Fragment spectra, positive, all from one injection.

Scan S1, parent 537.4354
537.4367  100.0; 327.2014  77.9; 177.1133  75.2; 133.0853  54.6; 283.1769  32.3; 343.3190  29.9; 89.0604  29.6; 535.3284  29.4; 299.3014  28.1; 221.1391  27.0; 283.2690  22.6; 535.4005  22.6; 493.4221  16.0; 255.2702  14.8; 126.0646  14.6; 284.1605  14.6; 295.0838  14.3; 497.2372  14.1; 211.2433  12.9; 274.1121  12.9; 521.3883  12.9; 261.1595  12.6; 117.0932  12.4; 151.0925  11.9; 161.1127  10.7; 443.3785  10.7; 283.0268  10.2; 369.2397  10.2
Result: Ion formula probably C29H61O8+. RT = 7.5 min

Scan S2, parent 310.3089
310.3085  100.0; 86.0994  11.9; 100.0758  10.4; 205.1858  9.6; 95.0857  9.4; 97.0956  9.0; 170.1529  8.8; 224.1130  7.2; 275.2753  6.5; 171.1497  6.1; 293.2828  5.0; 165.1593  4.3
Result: Ion formula probably C20H40NO+. A better scan would help confirm this. RT = 7.8 min

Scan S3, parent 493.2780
413.3224  100.0 (C22H46NaO5+ loss of SO3); 414.3245  25.7; 133.0831  21.3; 177.1298  18.1 (C9H21OS+); 117.0920  16.9 (C6H13O2+); 177.1016  16.9; 89.0583  16.4; 175.1337  15.0 (C9H19O3+); 415.3203  14.0; 111.1218  12.8; 414.2999  12.3; 372.2510  10.1; 349.1559  9.8; 164.0914  9.4; 309.1980  9.4; 175.0939  9.1; 159.1130  8.8; 371.2243  8.8; 413.2669  8.8 (C21H42NaO4S+ loss of CH4O4); 221.1092  8.5; 151.0988  8.2; 240.1564  8.1; 234.1894  7.8; 335.1355  7.6; 237.1319  7.3; 115.0765  7.2 (C6H11O2+); 134.0997  7.2; 397.3766  6.9
Result: [M+Na]+ of C22H46O8S; a weak lead is CCCCCCCCCCCCCCOCCOCCOCCOCCOS(=O)(=O)O or something close to it. Likely class: Organic sulfuric acids and derivatives. A better scan would help confirm this. RT = 6.8 min.
Possible structures for C22H46O8S [M+Na]+ (probability): CCCCCCCCCCCCCCOCCOCCOCCOCCOS(=O)(=O)O 0.68; other 0.32

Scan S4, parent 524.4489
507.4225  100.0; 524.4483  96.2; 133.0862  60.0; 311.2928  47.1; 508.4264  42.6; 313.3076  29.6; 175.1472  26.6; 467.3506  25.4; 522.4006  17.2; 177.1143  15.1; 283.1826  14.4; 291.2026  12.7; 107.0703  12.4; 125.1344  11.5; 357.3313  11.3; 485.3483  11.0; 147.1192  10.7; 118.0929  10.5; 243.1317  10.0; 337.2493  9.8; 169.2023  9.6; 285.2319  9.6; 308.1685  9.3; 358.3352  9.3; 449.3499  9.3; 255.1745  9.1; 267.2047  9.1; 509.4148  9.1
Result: Ion formula probably C28H62NO7+. A better scan would help confirm this. RT = 7.8 min

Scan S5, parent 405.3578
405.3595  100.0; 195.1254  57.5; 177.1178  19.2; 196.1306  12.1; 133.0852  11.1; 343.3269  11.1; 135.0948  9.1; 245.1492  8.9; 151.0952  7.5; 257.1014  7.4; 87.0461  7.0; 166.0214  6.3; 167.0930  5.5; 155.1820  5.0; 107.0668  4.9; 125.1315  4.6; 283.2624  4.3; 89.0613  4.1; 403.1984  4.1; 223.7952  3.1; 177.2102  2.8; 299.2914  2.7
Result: Ion formula probably C23H49O5+. RT = 7.6 min

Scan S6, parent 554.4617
554.4626  100.0 (C29H64NO8+ precursor); 537.4340  74.2 (C29H61O8+ loss of NH3); 538.4370  35.0; 133.0860  33.3; 177.1127  20.5; 327.1937  10.5; 283.1723  8.8; 89.0580  8.6; 117.0894  8.3; 141.1640  5.0 (C10H21+); 184.9568  4.6; 244.1042  4.5 (C7H18NO8+); 284.1808  4.3; 125.1318  4.2 (C9H17+); 185.1311  4.1 (C14H17+); 186.0541  4.0; 239.1408  4.0; 539.4465  4.0; 175.0952  3.8 (C8H15O4+); 389.2802  3.7; 251.2379  3.6 (C17H31O+); 331.1824  3.5; 380.1971  3.5; 111.1204  3.4; 265.1790  3.4 (C16H25O3+); 373.1090  3.4; 552.5699  3.4; 191.1747  3.3
Result: Ion formula probably C29H64NO8+. Another ion of the same compound would help confirm this. RT = 7.5 min

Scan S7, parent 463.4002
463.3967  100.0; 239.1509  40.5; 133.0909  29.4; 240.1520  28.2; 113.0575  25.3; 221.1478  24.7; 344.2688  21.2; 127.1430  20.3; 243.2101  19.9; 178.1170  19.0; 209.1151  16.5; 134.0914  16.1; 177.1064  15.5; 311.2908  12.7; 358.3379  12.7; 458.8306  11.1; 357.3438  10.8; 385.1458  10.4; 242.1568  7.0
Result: Ion formula probably C26H55O6+. Some main peaks are unassigned, so the spectrum may be mixed. RT = 7.9 min

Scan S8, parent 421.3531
421.3504  100.0 (C23H49O6+ precursor); 239.1502  76.0 (C10H23O6+ loss of C13H26); 271.2620  52.1 (C17H35O2+ loss of C6H14O4); 133.0845  35.0; 89.0550  15.5; 315.2947  13.0; 97.1025  11.9; 221.1463  7.8; 96.0921  7.3; 178.1111  6.3; 272.2559  6.1; 377.3184  4.5; 295.0802  4.3; 239.2127  2.7
Result: Ion C23H49O6+, likely [M+H]+ of C23H48O6; structure open. RT = 6.9 min.
Possible structures for C23H48O6 [M+H]+ (probability): 2-[2-[2-[2-(2-tridecoxyethoxy)ethoxy]ethoxy]ethoxy]ethanol, CCCCCCCCCCCCCOCCOCCOCCOCCOCCO 0.39; CCCCCCCC(CCCCC)OCCOCCOCCOCCOCCO 0.07; CCCCCCCOCCOCCOCCOCCOCCOCCCCCC 0.05; CCC(CCCCCCOCCOCCOCCOCCOCCO)CC(C)C 0.04; CCCCCCCCC(CCCC)OCCOCCOCCOCCOCCO 0.03; other 0.42

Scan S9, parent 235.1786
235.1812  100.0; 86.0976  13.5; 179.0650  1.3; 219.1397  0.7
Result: Ion formula probably C14H23N2O+. A better scan would help confirm this. RT = 6.3 min

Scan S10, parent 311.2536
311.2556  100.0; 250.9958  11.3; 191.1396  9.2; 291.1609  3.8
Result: Ion formula probably C17H36NaO3+. Another ion of the same compound would help confirm this. RT = 7.0 min

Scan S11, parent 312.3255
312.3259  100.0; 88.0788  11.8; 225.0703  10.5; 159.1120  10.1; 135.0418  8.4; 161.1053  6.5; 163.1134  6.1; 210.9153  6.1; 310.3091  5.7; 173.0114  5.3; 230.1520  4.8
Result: Ion formula probably C20H42NO+. RT = 6.0 min

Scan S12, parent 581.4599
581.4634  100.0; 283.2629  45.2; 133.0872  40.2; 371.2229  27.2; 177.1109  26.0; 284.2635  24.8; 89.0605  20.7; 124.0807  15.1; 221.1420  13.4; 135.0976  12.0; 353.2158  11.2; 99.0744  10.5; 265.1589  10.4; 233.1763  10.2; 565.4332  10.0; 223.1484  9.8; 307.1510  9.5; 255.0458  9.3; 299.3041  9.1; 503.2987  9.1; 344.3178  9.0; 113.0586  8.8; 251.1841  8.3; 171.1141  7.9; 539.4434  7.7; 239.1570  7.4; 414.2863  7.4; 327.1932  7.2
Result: Ion formula probably C31H65O9+. RT = 7.5 min

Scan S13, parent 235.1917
86.0966  100.0 (C5H12N+ loss of C8H11N3); 220.1135  11.1; 231.9258  10.6
Result: Ion C13H23N4+, likely [M+H]+ of C13H22N4; structure open. RT = 6.4 min

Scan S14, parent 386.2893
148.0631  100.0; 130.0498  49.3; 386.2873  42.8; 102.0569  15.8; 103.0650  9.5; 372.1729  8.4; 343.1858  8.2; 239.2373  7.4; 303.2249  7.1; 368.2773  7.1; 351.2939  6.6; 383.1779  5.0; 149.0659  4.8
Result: Ion formula probably C21H40NO5+. A better scan would help confirm this. Some main peaks are unassigned, so the spectrum may be mixed. RT = 6.5 min

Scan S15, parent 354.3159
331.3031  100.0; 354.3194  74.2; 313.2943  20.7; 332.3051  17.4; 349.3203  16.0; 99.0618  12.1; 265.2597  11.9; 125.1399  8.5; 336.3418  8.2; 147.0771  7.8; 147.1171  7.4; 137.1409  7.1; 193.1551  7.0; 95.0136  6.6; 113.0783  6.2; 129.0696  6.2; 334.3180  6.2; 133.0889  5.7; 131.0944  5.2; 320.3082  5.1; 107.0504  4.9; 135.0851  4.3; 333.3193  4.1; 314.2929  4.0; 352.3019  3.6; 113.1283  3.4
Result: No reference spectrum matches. No confident formula. Low-mass fragments fit 147.1171 C11H15+, 129.0696 C10H9+, 95.0136 C5H3O2+. RT = 7.4 min

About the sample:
Organism or sample type: Homo sapiens
MS platform: maXis
Preparation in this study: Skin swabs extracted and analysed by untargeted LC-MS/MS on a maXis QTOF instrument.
Clinical group: psoriasis
Material: skin swab
Dataset: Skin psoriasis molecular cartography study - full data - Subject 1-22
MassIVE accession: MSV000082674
